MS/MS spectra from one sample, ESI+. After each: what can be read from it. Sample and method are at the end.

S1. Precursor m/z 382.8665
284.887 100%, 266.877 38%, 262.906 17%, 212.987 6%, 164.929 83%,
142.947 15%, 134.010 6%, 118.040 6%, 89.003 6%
Reads as inorganic or metal-containing ion.

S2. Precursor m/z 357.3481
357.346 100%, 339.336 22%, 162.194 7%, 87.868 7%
Best ion formula, uncertain: C21H45N2O2+.
Peaks:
- 339.336 = C21H43N2O+ (loss of H2O)
- 357.346 = precursor

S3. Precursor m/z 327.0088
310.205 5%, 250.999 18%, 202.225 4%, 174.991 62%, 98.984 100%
Best ion formula, uncertain: C9H19Cl3O4P+.
Candidates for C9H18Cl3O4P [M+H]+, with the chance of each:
- Tris(2-chloropropyl) phosphate, CC(Cl)COP(=O)(OCC(C)Cl)OCC(C)Cl: 39%
- Tris(1-chloro-2-propyl)phosphate, CC(CCl)OP(=O)(OC(C)CCl)OC(C)CCl: 17%
- bis(1-chloropropan-2-yl) 2-chloropropyl phosphate, CC(Cl)COP(=O)(OC(C)CCl)OC(C)CCl: 6%
- 1-chloropropan-2-yl bis(2-chloropropyl) phosphate, CC(Cl)COP(=O)(OCC(C)Cl)OC(C)CCl: 4%
- Tris(3-chloropropyl) phosphate, O=P(OCCCCl)(OCCCCl)OCCCCl: 4%
- none of these: 30%

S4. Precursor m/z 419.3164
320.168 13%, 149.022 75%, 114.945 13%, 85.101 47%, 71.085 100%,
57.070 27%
Candidate ion formulas, none certain: C26H43O4+ (score 0.67, explains 81%). Top candidate: [M+H]+ of C26H42O4. Under C26H43O4+: main product ions: 149.022 C8H5O3+, 85.101 C6H13+, 71.085 C5H11+, 57.070 C4H9+. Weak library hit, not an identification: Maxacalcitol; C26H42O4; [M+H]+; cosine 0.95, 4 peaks.

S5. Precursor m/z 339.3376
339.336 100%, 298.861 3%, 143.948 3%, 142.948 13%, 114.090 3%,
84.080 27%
Best ion formula, uncertain: C21H43N2O+.
Peaks:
- 84.080 = C5H10N+
- 114.090 = C6H12NO+
- 339.336 = precursor

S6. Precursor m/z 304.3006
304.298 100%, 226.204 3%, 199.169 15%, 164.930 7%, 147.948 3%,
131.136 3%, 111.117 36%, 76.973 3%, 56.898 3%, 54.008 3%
Ion formula C21H38N+; adduct and structure open. A better scan would help confirm this.
Peaks:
- 111.117 = C8H15+
- 304.298 = precursor

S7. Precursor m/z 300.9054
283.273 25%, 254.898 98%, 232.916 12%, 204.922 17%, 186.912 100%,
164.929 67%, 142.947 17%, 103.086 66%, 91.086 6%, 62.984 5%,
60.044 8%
Reads as inorganic or metal-containing ion.

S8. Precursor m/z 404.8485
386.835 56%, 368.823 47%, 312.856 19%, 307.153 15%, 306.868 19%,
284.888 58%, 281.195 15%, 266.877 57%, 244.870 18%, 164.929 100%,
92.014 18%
Reads as inorganic or metal-containing ion.

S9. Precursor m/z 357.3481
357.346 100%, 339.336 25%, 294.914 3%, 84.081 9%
Best ion formula, uncertain: C21H45N2O2+.
Peaks:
- 84.081 = C5H10N+
- 339.336 = C21H43N2O+ (loss of H2O)
- 357.346 = precursor

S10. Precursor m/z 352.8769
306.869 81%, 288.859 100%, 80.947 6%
Reads as inorganic or metal-containing ion.

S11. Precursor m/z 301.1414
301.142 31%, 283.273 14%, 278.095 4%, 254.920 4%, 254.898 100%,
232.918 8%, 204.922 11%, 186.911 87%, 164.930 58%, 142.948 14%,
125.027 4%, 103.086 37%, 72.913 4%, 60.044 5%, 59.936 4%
Ion formula C16H22NaO4+; adduct and structure open. Another ion of the same compound would help confirm this. Some main peaks are unassigned, so the spectrum may be mixed.

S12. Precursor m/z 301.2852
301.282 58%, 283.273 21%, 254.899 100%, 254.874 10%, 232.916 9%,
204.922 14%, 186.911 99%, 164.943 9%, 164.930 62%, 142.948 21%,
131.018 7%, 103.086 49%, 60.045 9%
Losses from the precursor: H2O to 283.273. No formula scored well. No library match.

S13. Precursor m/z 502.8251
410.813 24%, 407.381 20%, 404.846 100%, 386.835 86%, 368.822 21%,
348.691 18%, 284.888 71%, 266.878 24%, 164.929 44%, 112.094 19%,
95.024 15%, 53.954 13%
Reads as inorganic or metal-containing ion.

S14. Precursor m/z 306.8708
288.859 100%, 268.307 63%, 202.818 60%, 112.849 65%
Reads as inorganic or metal-containing ion.

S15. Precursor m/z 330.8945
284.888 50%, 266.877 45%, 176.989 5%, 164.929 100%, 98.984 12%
Reads as inorganic or metal-containing ion.

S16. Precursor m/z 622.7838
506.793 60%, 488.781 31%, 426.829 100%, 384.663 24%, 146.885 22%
Reads as inorganic or metal-containing ion.

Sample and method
Organism: Homo sapiens
Mass spectrometer: Thermo Q Exactive Orbitrap
Study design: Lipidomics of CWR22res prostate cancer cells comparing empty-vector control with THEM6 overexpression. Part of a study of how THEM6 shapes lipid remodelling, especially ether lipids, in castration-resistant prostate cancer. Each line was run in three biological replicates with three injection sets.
Extract: butanol-methanol 1:1
Genotype: THEM6 overexpression
Material: prostate cancer cells
Strain: CWR22res
This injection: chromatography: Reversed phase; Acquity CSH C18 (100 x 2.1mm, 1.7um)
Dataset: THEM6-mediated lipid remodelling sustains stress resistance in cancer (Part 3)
